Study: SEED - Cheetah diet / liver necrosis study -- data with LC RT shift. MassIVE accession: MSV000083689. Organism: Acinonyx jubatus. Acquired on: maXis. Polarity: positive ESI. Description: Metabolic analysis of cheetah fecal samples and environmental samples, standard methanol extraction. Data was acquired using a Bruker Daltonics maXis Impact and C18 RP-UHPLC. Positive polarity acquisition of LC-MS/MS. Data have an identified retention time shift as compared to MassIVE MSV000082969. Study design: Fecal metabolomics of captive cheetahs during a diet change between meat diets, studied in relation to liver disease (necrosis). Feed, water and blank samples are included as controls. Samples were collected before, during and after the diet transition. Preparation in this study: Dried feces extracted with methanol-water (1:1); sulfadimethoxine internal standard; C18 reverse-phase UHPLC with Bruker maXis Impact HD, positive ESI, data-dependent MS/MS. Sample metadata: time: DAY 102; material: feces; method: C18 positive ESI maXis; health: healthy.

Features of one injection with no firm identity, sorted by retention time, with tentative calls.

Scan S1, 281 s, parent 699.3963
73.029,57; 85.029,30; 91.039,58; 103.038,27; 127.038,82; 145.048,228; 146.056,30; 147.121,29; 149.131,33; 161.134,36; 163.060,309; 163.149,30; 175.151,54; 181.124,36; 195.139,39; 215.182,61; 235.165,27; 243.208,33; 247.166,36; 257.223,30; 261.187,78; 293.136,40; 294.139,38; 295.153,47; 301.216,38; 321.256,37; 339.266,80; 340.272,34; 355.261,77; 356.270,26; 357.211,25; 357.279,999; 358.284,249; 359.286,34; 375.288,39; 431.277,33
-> Ion C36H59O13+, likely [M+H]+ of C36H58O13; structure open. Estimated probability 0.73.
Annotated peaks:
- m/z 357.279 C24H37O2+
- m/z 295.153 C16H23O5+
- m/z 163.060 C6H11O5+
- m/z 127.038 C6H7O3+
- m/z 91.039 C3H7O3+
- m/z 73.029 C3H5O2+

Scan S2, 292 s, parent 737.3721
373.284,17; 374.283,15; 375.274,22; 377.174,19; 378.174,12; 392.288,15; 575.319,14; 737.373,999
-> Best ion formula, uncertain: C36H58NaO14+. Another ion of the same compound would help confirm this. Estimated probability 0.76.
Annotated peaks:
- m/z 737.373 C36H58NaO14+ (precursor)
- m/z 575.319 C30H48NaO9+
- m/z 377.174 C24H25O4+
- m/z 375.274 C20H39O6+
- m/z 374.283 C24H38O3+•

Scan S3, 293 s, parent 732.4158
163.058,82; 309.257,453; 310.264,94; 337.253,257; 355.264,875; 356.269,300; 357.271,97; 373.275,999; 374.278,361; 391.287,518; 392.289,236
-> Best ion formula, uncertain: C36H62NO14+. Estimated probability 0.78.
Annotated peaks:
- m/z 391.287 C27H37NO+•
- m/z 373.275 C24H37O3+
- m/z 355.264 C24H35O2+
- m/z 337.253 C24H33O+
- m/z 309.257 C23H33+

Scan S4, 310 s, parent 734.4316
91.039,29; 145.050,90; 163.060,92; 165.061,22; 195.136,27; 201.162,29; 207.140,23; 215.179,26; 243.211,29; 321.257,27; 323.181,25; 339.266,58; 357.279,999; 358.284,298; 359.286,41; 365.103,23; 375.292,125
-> Ion C36H64NO14+, likely [M+NH4]+ of C36H60O14; structure open. Estimated probability 0.82.
Chance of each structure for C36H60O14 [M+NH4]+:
- 0.08 CC(CCC(=O)O)C1CCC2C3C(O)CC4CC(OC5OC(CO)C(OC6OC(CO)C(O)C(O)C6O)C(O)C5O)CCC4(C)C3CCC12C (in silico)
- 0.03 CC(CCC(=O)O)C1CCC2C3C(O)CC4CC(OC5OC(CO)C(O)C(OC6OC(CO)C(O)C(O)C6O)C5O)CCC4(C)C3CCC12C (in silico)
- 0.03 CC(CCC(=O)O)C1CCC2C3C(O)CC4CC(OC5OC(COC6OC(CO)C(O)C(O)C6O)C(O)C(O)C5O)CCC4(C)C3CCC12C (in silico)
- 0.86 other
Annotated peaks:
- m/z 375.292 C27H37N+•
- m/z 357.279 C24H37O2+
- m/z 163.060 C6H11O5+
- m/z 145.050 C6H9O4+

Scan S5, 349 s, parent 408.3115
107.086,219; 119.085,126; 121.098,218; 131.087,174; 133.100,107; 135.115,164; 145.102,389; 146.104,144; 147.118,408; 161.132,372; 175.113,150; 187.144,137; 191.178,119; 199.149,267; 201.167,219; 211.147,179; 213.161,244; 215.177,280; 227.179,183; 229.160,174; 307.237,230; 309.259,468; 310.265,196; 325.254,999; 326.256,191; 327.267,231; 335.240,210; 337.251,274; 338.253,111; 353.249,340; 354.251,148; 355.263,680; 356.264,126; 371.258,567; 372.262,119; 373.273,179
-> Likely 12-Ketolithocholic acid, CC(CCC(=O)O)C1CCC2C3CCC4CC(O)CCC4(C)C3CC(=O)C12C or a close isomer (C24H38O4, [M+NH4]+).
